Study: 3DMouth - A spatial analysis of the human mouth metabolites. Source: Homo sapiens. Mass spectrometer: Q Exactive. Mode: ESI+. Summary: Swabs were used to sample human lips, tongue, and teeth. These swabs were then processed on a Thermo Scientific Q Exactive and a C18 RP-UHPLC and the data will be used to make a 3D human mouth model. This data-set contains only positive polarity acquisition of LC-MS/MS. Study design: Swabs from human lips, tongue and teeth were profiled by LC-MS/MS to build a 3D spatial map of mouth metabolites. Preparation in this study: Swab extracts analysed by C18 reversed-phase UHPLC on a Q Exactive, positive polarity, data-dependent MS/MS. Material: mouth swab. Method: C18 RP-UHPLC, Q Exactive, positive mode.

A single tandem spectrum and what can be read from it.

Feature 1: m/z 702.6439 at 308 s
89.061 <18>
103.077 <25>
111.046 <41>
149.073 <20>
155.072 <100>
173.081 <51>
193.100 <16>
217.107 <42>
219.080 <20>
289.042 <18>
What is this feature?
Low-mass fragments fit 111.046 C6H7O2+, 103.077 C5H11O2+, 89.061 C4H9O2+.
